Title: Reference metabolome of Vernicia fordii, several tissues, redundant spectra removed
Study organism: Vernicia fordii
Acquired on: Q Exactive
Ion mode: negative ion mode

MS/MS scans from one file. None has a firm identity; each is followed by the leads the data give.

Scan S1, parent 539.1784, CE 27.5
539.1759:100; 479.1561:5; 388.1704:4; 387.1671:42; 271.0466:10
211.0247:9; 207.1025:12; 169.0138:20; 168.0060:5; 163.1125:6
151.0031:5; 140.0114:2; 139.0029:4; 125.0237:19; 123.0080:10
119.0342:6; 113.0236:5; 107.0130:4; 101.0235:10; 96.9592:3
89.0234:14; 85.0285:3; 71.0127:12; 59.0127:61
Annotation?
Candidate ion formulas, none certain: C26H27N4O9- (97% of fragment height).

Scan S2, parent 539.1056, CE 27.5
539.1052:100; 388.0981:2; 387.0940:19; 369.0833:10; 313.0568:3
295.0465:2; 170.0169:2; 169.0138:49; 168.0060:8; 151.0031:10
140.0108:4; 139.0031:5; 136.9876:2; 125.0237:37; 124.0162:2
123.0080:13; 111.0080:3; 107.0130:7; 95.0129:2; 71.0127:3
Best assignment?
Tentative composition C23H23O15-. (p = 0.70).
Peak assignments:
  111.0080 C5H3O3-
  125.0237 C6H5O3-
  168.0060 C7H4O5-•
  169.0138 C7H5O5-
  295.0465 C13H11O8-
  313.0568 C13H13O9-
  369.0833 C16H17O10-
  387.0940 C16H19O11-
  539.1052 C23H23O15- precursor

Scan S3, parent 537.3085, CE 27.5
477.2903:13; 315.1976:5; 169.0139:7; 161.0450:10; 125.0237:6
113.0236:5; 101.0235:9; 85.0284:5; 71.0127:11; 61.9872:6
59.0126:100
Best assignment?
Candidate ion formulas, none certain: C30H41N4O5- (83% of fragment height).

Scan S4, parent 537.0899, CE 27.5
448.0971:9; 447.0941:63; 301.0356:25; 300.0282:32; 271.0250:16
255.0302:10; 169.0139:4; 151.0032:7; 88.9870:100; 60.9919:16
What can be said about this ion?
Tentative composition C23H21O15-. (p = 0.79).
Peak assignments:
  169.0139 C7H5O5-
  300.0282 C15H8O7-•
  301.0356 C15H9O7-
  447.0941 C21H19O11- (loss of C2H2O4)

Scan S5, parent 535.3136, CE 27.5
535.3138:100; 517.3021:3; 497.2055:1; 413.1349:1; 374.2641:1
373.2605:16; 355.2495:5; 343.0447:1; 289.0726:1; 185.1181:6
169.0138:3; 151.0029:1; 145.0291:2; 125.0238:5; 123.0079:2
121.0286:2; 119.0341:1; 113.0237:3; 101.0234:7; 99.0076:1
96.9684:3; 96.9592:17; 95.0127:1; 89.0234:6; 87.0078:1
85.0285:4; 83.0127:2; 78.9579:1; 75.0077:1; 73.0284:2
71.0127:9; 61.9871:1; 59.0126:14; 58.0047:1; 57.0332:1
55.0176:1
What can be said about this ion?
Mass differences fit C6H10O5 to 373.2605, C6H12O6 to 355.2495.

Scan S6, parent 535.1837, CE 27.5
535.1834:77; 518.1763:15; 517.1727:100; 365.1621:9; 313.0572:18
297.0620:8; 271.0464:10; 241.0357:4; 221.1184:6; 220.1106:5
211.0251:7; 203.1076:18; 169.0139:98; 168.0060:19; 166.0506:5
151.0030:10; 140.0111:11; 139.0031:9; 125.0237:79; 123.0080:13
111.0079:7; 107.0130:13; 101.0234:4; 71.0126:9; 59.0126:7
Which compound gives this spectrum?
Mass differences fit H2O to 517.1727. Candidate ion formulas, none certain: C27H27N4O8- (95% of fragment height).

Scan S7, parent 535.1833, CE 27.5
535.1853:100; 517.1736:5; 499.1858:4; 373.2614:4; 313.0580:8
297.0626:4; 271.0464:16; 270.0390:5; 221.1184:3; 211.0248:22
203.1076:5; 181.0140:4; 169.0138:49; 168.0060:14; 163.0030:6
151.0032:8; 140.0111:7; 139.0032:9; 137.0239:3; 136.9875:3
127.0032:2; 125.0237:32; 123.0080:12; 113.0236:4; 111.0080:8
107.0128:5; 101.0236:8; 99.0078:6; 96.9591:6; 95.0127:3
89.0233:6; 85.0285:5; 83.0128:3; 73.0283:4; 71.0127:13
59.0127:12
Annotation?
Mass differences fit H2O to 517.1736. Candidate ion formulas, none certain: C27H27N4O8- (88% of fragment height).

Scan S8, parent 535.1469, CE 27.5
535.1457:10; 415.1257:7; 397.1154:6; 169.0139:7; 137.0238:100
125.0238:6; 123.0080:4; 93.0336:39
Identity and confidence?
Candidate ion formulas, none certain: C26H23N4O9- (90% of fragment height).

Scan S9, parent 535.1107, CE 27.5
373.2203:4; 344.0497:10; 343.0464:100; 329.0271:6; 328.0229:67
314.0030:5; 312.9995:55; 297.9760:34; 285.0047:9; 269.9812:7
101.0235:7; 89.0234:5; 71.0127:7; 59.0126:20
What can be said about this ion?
Tentative composition C24H23O14-. (p = 0.66).
Peak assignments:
  343.0464 C17H11O8-

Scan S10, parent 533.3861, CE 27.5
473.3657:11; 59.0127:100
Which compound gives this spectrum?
Mass differences fit C2H4O2 to 473.3657. Candidate ion formulas, none certain: C33H49N4O2- (87% of fragment height).

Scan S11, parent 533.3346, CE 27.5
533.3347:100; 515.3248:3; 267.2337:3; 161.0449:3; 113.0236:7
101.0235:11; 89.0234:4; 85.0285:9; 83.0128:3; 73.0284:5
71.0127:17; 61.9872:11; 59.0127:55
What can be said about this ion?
Candidate ion formulas, none certain: C28H45N4O6- (90% of fragment height).

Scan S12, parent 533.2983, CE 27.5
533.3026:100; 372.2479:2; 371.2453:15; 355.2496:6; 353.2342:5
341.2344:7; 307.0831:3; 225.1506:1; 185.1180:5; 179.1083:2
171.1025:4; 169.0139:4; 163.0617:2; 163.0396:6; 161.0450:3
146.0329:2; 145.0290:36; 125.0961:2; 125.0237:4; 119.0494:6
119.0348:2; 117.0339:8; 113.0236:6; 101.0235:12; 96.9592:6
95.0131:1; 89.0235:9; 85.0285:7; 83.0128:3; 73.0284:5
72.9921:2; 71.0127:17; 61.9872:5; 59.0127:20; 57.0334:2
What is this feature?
Mass differences fit C6H10O5 to 371.2453, C6H12O6 to 353.2342. Fragments with one fitting formula: 171.1025 C9H15O3-.

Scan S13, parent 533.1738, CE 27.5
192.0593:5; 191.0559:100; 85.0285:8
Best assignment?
Tentative composition C19H33O17-. (p = 0.82).
Peak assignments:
  191.0559 C7H11O6-

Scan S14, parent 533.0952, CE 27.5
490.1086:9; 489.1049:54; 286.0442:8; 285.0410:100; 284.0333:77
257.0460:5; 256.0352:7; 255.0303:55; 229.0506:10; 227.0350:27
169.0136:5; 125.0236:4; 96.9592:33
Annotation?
Tentatively UNII-Y21Y84KXUM, O=C(O)CC(=O)OCC1OC(Oc2c(-c3ccc(O)cc3)oc3cc(O)cc(O)c3c2=O)C(O)C(O)C1O or a related isomer (C24H22O14, [M-H]-). (p = 0.52).
Peak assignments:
  125.0236 C6H5O3-
  169.0136 C7H5O5-
  227.0350 C13H7O4-
  229.0506 C13H9O4-
  257.0460 C14H9O5-
  284.0333 C15H8O6-•
  285.0410 C15H9O6-
  489.1049 C23H21O12- (loss of CO2)
Possible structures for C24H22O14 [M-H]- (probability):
  UNII-Y21Y84KXUM, O=C(O)CC(=O)OCC1OC(Oc2c(-c3ccc(O)cc3)oc3cc(O)cc(O)c3c2=O)C(O)C(O)C1O 35%
  O=C(O)CC(=O)OC1C(CO)OC(Oc2c(-c3ccc(O)cc3)oc3cc(O)cc(O)c3c2=O)C(O)C1O 8%
  O=C(O)CC(=O)OC1C(O)C(CO)OC(Oc2c(-c3ccc(O)cc3)oc3cc(O)cc(O)c3c2=O)C1O 7%
  something else 50%

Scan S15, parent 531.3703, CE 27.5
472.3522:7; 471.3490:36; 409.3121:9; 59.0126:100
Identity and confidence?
Mass differences fit C2H4O2 to 471.3490. Candidate ion formulas, none certain: C33H47N4O2- (81% of fragment height).

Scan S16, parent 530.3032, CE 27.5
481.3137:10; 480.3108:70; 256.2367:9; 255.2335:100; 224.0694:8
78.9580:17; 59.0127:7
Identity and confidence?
Probably LPC 16:0, C24H50NO7P, as [M+Cl]-. (p = 0.85).
Peak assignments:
  255.2335 C16H31O2-
